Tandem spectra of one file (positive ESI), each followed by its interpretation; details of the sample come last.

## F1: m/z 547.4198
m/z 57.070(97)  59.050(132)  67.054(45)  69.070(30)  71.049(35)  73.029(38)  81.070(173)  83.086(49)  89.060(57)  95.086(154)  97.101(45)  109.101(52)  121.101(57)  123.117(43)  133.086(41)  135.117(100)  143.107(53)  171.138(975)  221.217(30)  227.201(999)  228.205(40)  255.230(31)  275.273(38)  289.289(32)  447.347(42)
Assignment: C30H59O8+; most likely C30H58O8 as [M+H]+. No structure assigned. (p = 0.82). Retention time: 8.8 min.
Assigned peaks: 447.347 C28H47O4+; 227.201 C14H27O2+; 171.138 C10H19O2+; 143.107 C8H15O2+; 135.117 C10H15+; 123.117 C9H15+; 121.101 C9H13+; 109.101 C8H13+; 97.101 C7H13+; 95.086 C7H11+; 83.086 C6H11+; 81.070 C6H9+; 67.054 C5H7+; 59.050 C3H7O+; 57.070 C4H9+
Structure candidates for C30H58O8 [M+H]+, most likely first: CCCCCCCCCCCC(=O)OCCOCCOCCOCCOCCOC(=O)CCCCCCC (0.44); CCCCCCCCCCCC(=O)OCCOCCOCCOCCOCCOC(=O)C(CC)CCCC (0.25); something else (0.31)

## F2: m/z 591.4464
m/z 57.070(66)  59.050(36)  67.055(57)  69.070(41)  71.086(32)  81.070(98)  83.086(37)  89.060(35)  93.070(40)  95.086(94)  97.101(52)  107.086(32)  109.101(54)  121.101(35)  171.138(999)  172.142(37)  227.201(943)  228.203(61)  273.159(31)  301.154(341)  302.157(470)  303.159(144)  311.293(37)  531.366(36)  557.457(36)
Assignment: Tentatively CCCCCCCCCCCC(=O)OCCOCCOCCOCCOCCOCCOC(=O)CCCCCCC or a related isomer (C32H62O9, [M+H]+). (p = 0.65). Retention time: 8.7 min.
Assigned peaks: 227.201 C14H27O2+; 171.138 C10H19O2+; 109.101 C8H13+; 97.101 C7H13+; 95.086 C7H11+; 81.070 C6H9+; 69.070 C5H9+; 67.055 C5H7+; 57.070 C4H9+
Structure candidates for C32H62O9 [M+H]+, most likely first: CCCCCCCCCCCC(=O)OCCOCCOCCOCCOCCOCCOC(=O)CCCCCCC (0.65); CCCCCCCCCCCC(=O)OCCOCCOCCOCCOCCOCCOC(=O)C(CC)CCCC (0.03); something else (0.32)

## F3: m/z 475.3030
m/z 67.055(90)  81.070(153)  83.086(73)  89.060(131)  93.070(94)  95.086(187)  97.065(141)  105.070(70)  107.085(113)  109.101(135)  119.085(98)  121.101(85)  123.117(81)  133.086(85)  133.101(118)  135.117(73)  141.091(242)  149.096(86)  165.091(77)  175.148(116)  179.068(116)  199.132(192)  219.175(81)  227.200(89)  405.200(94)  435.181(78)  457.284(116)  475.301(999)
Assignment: Best ion formula, uncertain: C23H43N2O8+. Another ion of the same compound would help confirm this. (p = 0.56). Retention time: 5.8 min.
Assigned peaks: 475.301 precursor; 227.200 C14H27O2+; 199.132 C11H19O3+; 175.148 C13H19+; 165.091 C10H13O2+; 149.096 C10H13O+; 141.091 C8H13O2+; 135.117 C10H15+; 123.117 C9H15+; 121.101 C9H13+; 119.085 C9H11+; 109.101 C8H13+; 107.085 C8H11+; 105.070 C8H9+; 97.065 C6H9O+; 95.086 C7H11+; 93.070 C7H9+; 89.060 C4H9O2+; 83.086 C6H11+; 81.070 C6H9+; 67.055 C5H7+

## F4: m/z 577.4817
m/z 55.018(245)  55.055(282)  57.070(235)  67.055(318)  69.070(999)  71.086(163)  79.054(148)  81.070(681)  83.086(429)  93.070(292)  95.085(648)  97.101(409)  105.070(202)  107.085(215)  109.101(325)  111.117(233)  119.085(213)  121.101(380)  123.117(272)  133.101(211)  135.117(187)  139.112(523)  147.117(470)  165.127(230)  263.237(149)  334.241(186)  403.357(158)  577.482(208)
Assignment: Best ion formula, uncertain: C36H65O5+. This spectrum alone may not be enough to confirm it. (p = 0.66). Retention time: 8.2 min.
Assigned peaks: 577.482 precursor; 403.357 C27H47O2+; 263.237 C18H31O+; 165.127 C11H17O+; 147.117 C11H15+; 139.112 C9H15O+; 135.117 C10H15+; 123.117 C9H15+; 121.101 C9H13+; 119.085 C9H11+; 111.117 C8H15+; 109.101 C8H13+; 107.085 C8H11+; 105.070 C8H9+; 97.101 C7H13+; 95.085 C7H11+; 93.070 C7H9+; 83.086 C6H11+; 81.070 C6H9+; 79.054 C6H7+; 71.086 C5H11+; 69.070 C5H9+; 67.055 C5H7+; 57.070 C4H9+; 55.055 C4H7+; 55.018 C3H3O+

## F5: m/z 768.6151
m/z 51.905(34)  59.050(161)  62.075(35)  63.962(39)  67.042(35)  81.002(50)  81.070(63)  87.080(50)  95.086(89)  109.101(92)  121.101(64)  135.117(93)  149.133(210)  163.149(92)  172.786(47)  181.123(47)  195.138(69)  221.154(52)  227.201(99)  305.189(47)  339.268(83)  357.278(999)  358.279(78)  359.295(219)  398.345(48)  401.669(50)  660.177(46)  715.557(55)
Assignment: Tentatively CC(CCC(=O)O)C1CCC2C3CCC4CC(OC(=O)CCC(C)C5CCC6C7C(O)CC8CC(O)CCC8(C)C7CCC56C)CCC4(C)C3CCC12C or a related isomer (C48H78O6, [M+NH4]+). (p = 0.51). Retention time: 9.4 min.
Assigned peaks: 359.295 C24H39O2+; 357.278 C24H37O2+; 339.268 C24H35O+; 305.189 C22H25O+; 227.201 C14H27O2+; 221.154 C14H21O2+; 195.138 C12H19O2+; 181.123 C11H17O2+; 163.149 C12H19+; 149.133 C11H17+; 135.117 C10H15+; 121.101 C9H13+; 109.101 C8H13+; 95.086 C7H11+; 87.080 C5H11O+; 81.070 C6H9+; 59.050 C3H7O+
Structure candidates for C48H78O6 [M+NH4]+, most likely first: CC(CCC(=O)O)C1CCC2C3CCC4CC(OC(=O)CCC(C)C5CCC6C7C(O)CC8CC(O)CCC8(C)C7CCC56C)CCC4(C)C3CCC12C (0.06); CC(CCC(=O)O)C1CCC2C3CCC4CC(OC(=O)CCC(C)C5CCC6C7CC(O)C8CC(O)CCC8(C)C7CCC56C)CCC4(C)C3CCC12C (0.05); CC(CCC(=O)OC1CCC2(C)C(C1)CC(O)C1C2CCC2(C)C(C(C)CCC(=O)O)CCC12)C1CCC2C3C(O)CC4CCCCC4(C)C3CCC12C (0.04); something else (0.85)

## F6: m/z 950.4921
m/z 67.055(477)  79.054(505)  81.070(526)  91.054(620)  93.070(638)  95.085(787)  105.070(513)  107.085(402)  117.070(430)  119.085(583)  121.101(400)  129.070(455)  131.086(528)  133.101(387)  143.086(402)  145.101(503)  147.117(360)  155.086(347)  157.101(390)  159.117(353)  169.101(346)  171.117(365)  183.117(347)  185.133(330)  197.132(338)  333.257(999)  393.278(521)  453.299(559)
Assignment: By mass alone: 171.117 C13H15+, 169.101 C13H13+, 159.117 C12H15+, 157.101 C12H13+, 155.086 C12H11+, 147.117 C11H15+, 145.101 C11H13+, 143.086 C11H11+, 131.086 C10H11+, 129.070 C10H9+, 121.101 C9H13+, 119.085 C9H11+, 117.070 C9H9+, 107.085 C8H11+, 105.070 C8H9+, 95.085 C7H11+, 93.070 C7H9+, 91.054 C7H7+, 81.070 C6H9+, 79.054 C6H7+, 67.055 C5H7+. Possible markers: 91.054 (benzyl or tropylium). No formula scored well. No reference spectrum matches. Retention time: 6.7 min.

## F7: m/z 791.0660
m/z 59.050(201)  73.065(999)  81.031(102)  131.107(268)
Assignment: By mass alone: 131.107 C7H15O2+, 73.065 C4H9O+, 59.050 C3H7O+. No formula scored well. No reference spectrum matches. Retention time: 9.4 min.

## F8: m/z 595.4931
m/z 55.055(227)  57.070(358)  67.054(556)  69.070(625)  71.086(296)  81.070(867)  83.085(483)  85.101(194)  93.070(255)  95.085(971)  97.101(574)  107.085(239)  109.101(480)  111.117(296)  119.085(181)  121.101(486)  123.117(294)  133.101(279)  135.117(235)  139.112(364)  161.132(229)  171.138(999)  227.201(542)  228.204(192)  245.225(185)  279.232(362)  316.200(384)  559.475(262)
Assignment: Best ion formula, uncertain: C36H67O6+. (p = 0.88). Retention time: 8.7 min.
Assigned peaks: 279.232 C18H31O2+; 227.201 C14H27O2+; 171.138 C10H19O2+; 161.132 C12H17+; 139.112 C9H15O+; 135.117 C10H15+; 123.117 C9H15+; 121.101 C9H13+; 119.085 C9H11+; 111.117 C8H15+; 109.101 C8H13+; 107.085 C8H11+; 97.101 C7H13+; 95.085 C7H11+; 93.070 C7H9+; 85.101 C6H13+; 83.085 C6H11+; 81.070 C6H9+; 71.086 C5H11+; 69.070 C5H9+; 67.054 C5H7+; 57.070 C4H9+; 55.055 C4H7+

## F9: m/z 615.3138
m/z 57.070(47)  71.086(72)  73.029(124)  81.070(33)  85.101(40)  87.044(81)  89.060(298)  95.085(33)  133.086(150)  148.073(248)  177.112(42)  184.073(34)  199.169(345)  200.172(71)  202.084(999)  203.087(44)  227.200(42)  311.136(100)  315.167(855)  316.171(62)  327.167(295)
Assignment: Best ion formula, uncertain: C33H44N4NaO6+. (p = 0.71). Retention time: 6.3 min.
Assigned peaks: 227.200 C14H27O2+; 202.084 C10H13NNaO2+; 199.169 C12H23O2+; 148.073 C7H11NNaO+; 87.044 C4H7O2+; 73.029 C3H5O2+; 71.086 C5H11+; 57.070 C4H9+
Structure candidates for C33H44N4O6 [M+Na]+, most likely first: CCC1=C(C)C(Cc2[nH]c(Cc3[nH]c(CC4NC(=O)C(C)C4CC)c(C)c3CCC(=O)O)c(CCC(=O)O)c2C)=NC1=O (0.12); something else (0.88)

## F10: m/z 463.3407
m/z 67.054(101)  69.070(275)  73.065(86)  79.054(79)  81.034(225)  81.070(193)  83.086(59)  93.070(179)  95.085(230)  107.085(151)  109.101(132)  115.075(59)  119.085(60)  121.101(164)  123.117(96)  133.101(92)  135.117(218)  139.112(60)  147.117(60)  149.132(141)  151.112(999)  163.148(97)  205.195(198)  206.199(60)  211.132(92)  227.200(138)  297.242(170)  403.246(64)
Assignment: Ranked ion formulas (unconfirmed): C28H47O5+ (96% of fragment height). Assuming C28H47O5+: main product ions: 297.242 C18H33O3+, 227.200 C14H27O2+, 205.195 C15H25+, 163.148 C12H19+, 151.112 C10H15O+, 149.132 C11H17+, 147.117 C11H15+, 139.112 C9H15O+, 135.117 C10H15+, 123.117 C9H15+, 121.101 C9H13+, 119.085 C9H11+, 115.075 C6H11O2+, 109.101 C8H13+, 107.085 C8H11+, 95.085 C7H11+, 93.070 C7H9+, 83.086 C6H11+, 81.070 C6H9+, 81.034 C5H5O+, 79.054 C6H7+, 73.065 C4H9O+, 69.070 C5H9+, 67.054 C5H7+. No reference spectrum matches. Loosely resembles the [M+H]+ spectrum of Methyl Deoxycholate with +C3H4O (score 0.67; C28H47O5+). Retention time: 6.3 min.

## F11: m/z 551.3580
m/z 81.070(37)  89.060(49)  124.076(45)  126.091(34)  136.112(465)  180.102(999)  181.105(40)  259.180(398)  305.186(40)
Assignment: By mass alone: 136.112 C9H14N+. Ranked ion formulas (unconfirmed): C32H47N4O4+ (97% of fragment height). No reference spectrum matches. Retention time: 5.7 min.

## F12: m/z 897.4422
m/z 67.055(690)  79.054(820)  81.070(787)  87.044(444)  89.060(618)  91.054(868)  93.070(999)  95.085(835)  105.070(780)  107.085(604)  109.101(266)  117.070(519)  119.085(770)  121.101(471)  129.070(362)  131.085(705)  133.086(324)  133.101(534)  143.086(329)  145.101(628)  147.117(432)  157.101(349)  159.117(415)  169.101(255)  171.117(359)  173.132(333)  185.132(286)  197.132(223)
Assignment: By mass alone: 173.132 C13H17+, 171.117 C13H15+, 169.101 C13H13+, 159.117 C12H15+, 157.101 C12H13+, 147.117 C11H15+, 145.101 C11H13+, 143.086 C11H11+, 131.085 C10H11+, 129.070 C10H9+, 121.101 C9H13+, 119.085 C9H11+, 117.070 C9H9+, 109.101 C8H13+, 107.085 C8H11+, 105.070 C8H9+, 95.085 C7H11+, 93.070 C7H9+, 91.054 C7H7+, 89.060 C4H9O2+, 87.044 C4H7O2+, 81.070 C6H9+, 79.054 C6H7+, 67.055 C5H7+. Possible markers: 91.054 (benzyl or tropylium), 89.060 (polyethylene glycol unit). No formula scored well. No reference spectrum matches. Retention time: 6.9 min.

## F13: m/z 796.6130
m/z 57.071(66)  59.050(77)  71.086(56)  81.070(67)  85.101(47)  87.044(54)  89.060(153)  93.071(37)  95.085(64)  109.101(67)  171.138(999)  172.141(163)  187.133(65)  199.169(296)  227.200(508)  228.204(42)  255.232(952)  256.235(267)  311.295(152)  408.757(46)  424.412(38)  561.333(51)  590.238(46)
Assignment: Tentatively CCCCCCCCCCCCCCCC(=O)OCCOCCOCCOCCOCCOCCOCCOCCOCCOC(=O)CCCCCCC or a related isomer (C42H82O12, [M+NH4]+). (p = 0.50). Retention time: 9.0 min.
Assigned peaks: 311.295 C20H39O2+; 255.232 C16H31O2+; 227.200 C14H27O2+; 199.169 C12H23O2+; 187.133 C10H19O3+; 171.138 C10H19O2+; 109.101 C8H13+; 95.085 C7H11+; 87.044 C4H7O2+; 85.101 C6H13+; 81.070 C6H9+; 71.086 C5H11+; 59.050 C3H7O+; 57.071 C4H9+
Structure candidates for C42H82O12 [M+NH4]+, most likely first: CCCCCCCCCCCCCCCC(=O)OCCOCCOCCOCCOCCOCCOCCOCCOCCOC(=O)CCCCCCC (0.13); CCCCCCCCCCCC(=O)OCCOCCOCCOCCOCCOCCOCCOCCOCCOC(=O)CCCCCCCCCCC (0.08); something else (0.79)

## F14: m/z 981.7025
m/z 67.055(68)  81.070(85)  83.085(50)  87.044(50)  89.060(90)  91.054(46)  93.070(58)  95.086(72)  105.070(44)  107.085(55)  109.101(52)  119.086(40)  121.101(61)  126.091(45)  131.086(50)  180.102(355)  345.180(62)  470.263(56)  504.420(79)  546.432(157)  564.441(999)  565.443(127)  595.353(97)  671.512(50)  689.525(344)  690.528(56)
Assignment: By mass alone: 131.086 C10H11+, 121.101 C9H13+, 109.101 C8H13+, 107.085 C8H11+, 95.086 C7H11+, 93.070 C7H9+, 89.060 C4H9O2+, 81.070 C6H9+, 67.055 C5H7+. No formula scored well. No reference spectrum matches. Retention time: 8.8 min.

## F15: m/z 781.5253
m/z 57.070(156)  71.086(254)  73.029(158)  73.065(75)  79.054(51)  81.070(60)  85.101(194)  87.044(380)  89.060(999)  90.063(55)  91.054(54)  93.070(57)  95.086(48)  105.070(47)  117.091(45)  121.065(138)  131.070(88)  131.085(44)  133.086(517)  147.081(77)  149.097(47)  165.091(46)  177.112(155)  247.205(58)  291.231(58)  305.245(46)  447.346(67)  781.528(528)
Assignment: By mass alone: 131.070 C6H11O3+, 121.065 C8H9O+, 93.070 C7H9+, 91.054 C7H7+, 89.060 C4H9O2+, 87.044 C4H7O2+, 85.101 C6H13+, 81.070 C6H9+, 79.054 C6H7+, 73.065 C4H9O+, 73.029 C3H5O2+, 71.086 C5H11+, 57.070 C4H9+. Possible markers: 89.060 (polyethylene glycol unit). No formula scored well. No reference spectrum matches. Retention time: 6.8 min.

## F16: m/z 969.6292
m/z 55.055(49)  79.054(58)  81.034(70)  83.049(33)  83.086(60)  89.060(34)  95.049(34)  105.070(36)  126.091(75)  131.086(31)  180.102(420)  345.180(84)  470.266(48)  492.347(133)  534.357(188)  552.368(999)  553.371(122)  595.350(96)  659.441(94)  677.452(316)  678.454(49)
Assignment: By mass alone: 126.091 C7H12NO+, 83.086 C6H11+, 81.034 C5H5O+, 79.054 C6H7+. No formula scored well. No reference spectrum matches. Retention time: 6.2 min.

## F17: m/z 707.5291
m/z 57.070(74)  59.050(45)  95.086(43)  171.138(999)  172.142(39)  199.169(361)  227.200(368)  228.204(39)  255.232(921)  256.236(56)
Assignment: Best ion formula, uncertain: C38H75O11+. (p = 0.54). Retention time: 9.0 min.
Assigned peaks: 255.232 C16H31O2+; 227.200 C14H27O2+; 199.169 C12H23O2+; 171.138 C10H19O2+; 95.086 C7H11+; 59.050 C3H7O+; 57.070 C4H9+
Structure candidates for C38H74O11 [M+H]+, most likely first: CCCCCCCCCCCCCC(=O)OCCOCCOCCOCCOCCOCCOCCOCCOC(=O)CCCCCCC (in silico) (0.14); something else (0.86)

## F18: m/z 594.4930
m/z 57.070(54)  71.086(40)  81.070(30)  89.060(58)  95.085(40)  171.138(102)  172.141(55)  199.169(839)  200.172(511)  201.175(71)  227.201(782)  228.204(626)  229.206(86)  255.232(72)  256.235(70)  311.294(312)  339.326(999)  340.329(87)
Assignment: Composition C32H68NO8+; not identified further. This scan alone may not settle the call. Much of the strong signal is not assigned to this ion. Retention time: 9.1 min.

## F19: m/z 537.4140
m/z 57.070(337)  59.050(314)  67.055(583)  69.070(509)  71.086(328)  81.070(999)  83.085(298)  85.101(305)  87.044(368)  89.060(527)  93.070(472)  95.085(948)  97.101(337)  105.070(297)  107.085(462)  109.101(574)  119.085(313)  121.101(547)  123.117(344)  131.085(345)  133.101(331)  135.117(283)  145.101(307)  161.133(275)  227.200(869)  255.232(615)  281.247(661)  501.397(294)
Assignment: By mass alone: 161.133 C12H17+, 145.101 C11H13+, 135.117 C10H15+, 131.085 C10H11+, 123.117 C9H15+, 121.101 C9H13+, 119.085 C9H11+, 109.101 C8H13+, 107.085 C8H11+, 105.070 C8H9+, 97.101 C7H13+, 95.085 C7H11+, 93.070 C7H9+, 89.060 C4H9O2+, 87.044 C4H7O2+, 85.101 C6H13+, 83.085 C6H11+, 81.070 C6H9+, 71.086 C5H11+, 69.070 C5H9+, 67.055 C5H7+, 59.050 C3H7O+, 57.070 C4H9+. Possible markers: 89.060 (polyethylene glycol unit). No formula scored well. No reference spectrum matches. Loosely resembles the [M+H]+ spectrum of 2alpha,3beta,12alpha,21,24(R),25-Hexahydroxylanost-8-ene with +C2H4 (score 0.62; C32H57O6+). Retention time: 7.5 min.

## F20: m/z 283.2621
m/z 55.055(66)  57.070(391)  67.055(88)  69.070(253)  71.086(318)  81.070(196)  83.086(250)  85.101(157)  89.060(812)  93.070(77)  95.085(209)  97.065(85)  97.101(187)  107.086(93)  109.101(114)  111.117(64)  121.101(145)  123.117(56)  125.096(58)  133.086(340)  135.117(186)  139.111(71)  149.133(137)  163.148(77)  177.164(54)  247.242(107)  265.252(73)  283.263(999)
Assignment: Tentatively the lipid FA 18:1 (C18H34O2, [M+H]+). (p = 0.50). Retention time: 8.5 min.
Assigned peaks: 283.263 precursor; 265.252 C18H33O+ loss of H2O; 247.242 C18H31+ loss of 2 H2O; 149.133 C11H17+; 139.111 C9H15O+; 135.117 C10H15+; 125.096 C8H13O+; 123.117 C9H15+; 121.101 C9H13+; 111.117 C8H15+; 109.101 C8H13+; 107.086 C8H11+; 97.101 C7H13+; 97.065 C6H9O+; 95.085 C7H11+; 93.070 C7H9+; 85.101 C6H13+; 83.086 C6H11+; 81.070 C6H9+; 71.086 C5H11+; 69.070 C5H9+; 67.055 C5H7+; 57.070 C4H9+; 55.055 C4H7+

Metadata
Source: Homo sapiens
Instrument: Q Exactive
Study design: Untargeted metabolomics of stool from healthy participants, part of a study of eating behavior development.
Clinical group: healthy
Method: C18 RP-UHPLC, Q Exactive, positive mode
Material: stool
Extract: ethanol-water (9:1)
Project: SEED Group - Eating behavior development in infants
